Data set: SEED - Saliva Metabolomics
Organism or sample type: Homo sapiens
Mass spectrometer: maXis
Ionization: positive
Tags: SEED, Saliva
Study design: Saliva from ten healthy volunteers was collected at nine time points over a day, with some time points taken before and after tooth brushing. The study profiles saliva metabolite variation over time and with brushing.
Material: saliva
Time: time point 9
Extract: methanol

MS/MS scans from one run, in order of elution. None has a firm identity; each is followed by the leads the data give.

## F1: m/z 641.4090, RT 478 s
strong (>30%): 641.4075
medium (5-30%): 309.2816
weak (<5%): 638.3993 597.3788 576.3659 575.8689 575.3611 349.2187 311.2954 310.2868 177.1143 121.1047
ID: Candidate ion formulas, none certain: C38H57O8+ (score 0.09, explains 79%).

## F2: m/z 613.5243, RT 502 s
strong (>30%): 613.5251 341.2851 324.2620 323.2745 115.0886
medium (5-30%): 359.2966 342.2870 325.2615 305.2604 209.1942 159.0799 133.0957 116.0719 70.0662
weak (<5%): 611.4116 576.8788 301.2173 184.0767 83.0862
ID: Fragments with one fitting formula: 133.0957 C5H13N2O2+, 116.0719 C5H10NO2+, 115.0886 C5H11N2O+, 70.0662 C4H8N+.

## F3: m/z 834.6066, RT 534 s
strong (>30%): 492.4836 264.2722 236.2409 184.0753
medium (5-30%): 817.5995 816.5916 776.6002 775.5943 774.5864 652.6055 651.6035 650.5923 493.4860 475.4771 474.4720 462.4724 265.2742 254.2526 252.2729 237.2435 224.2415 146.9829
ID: Precursor loses H2O to 816.5916, C2H4O2 to 774.5864.

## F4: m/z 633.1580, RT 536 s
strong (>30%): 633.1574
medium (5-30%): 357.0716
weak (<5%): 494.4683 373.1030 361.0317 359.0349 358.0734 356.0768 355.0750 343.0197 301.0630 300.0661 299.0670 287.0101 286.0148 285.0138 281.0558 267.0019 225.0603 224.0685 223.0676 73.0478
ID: Candidate ion formulas, none certain: C26H34O16P+ (score 0.15, explains 96%).

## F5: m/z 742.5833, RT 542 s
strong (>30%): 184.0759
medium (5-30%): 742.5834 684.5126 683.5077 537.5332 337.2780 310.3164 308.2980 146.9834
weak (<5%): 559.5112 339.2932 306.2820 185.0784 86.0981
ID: Likely the lipid PC O-34:3 (C42H80NO7P, [M+H]+). Confidence 0.76.
Annotated peaks: 146.9834 = C4H4O4P+; 184.0759 = C12H10NO+; 308.2980 = C20H38NO+; 683.5077 = C39H72O7P+ (C3H9N lost); 742.5834 = C42H81NO7P+ precursor

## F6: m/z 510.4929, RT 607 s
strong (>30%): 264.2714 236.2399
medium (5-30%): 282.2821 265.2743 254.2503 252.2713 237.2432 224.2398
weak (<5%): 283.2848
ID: Tentatively the lipid Cer 32:1;O2 (C32H63NO3, [M+H]+). Confidence 0.60.
Annotated peaks: 224.2398 = C15H30N+; 236.2399 = C16H30N+; 252.2713 = C17H34N+; 254.2503 = C16H32NO+; 264.2714 = C18H34N+; 282.2821 = C18H36NO+

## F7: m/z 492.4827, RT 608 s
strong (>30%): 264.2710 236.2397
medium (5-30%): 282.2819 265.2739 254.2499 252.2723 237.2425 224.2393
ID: Tentatively the lipid Cer 32:1;O2 (C32H63NO3, [M+H-H2O]+). Confidence 0.60.
Annotated peaks: 224.2393 = C15H30N+; 236.2397 = C16H30N+; 254.2499 = C16H32NO+; 264.2710 = C18H34N+; 282.2819 = C18H36NO+

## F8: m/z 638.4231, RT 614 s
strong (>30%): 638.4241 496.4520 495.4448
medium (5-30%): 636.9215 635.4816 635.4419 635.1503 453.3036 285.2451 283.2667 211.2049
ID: Candidate ion formulas, none certain: C35H61NO7P+ (score 0.14, explains 72%).

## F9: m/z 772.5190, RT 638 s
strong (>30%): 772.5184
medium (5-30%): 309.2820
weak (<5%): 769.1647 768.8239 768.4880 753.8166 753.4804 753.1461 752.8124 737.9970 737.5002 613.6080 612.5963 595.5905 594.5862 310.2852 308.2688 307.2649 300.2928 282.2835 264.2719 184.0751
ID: Tentative composition C41H75NO10P+. This scan alone may not settle the call.

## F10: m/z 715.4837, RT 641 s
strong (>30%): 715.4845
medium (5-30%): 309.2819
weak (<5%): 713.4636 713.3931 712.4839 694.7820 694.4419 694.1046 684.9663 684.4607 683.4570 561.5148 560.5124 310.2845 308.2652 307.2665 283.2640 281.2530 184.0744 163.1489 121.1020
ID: Precursor loses CH4O to 683.4570. Fragments with one fitting formula: 121.1020 C9H13+. Candidate ion formulas, none certain: C39H73O7P2+ (score 0.10, explains 80%).

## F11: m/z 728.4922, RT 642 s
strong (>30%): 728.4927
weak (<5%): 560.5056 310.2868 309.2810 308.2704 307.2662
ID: Candidate ion formulas, none certain: C39H70NO11+ (score 0.08, explains 100%).

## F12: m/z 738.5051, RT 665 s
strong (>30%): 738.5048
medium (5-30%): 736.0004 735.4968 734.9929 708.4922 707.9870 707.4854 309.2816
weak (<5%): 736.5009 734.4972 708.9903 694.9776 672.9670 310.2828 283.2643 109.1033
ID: Tentative composition C39H74NNaO8P+. This ion alone may not settle the call.

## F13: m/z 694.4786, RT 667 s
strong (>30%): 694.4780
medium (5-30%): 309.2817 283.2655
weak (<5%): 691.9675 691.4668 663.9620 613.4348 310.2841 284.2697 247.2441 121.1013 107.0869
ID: Fragments with one fitting formula: 107.0869 C8H11+. Candidate ion formulas, none certain: C39H69NO7P+ (score 0.08, explains 89%).

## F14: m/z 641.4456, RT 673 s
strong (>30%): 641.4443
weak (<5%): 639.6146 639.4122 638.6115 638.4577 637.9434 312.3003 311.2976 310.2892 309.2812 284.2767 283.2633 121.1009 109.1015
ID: Candidate ion formulas, none certain: C39H61O7+ (score 0.12, explains 63%); C32H65O12+ (score 0.08, explains 63%).

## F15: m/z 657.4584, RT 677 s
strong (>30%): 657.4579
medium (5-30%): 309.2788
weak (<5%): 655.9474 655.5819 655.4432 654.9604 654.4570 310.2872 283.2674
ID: Tentative composition C34H66NaO10+.
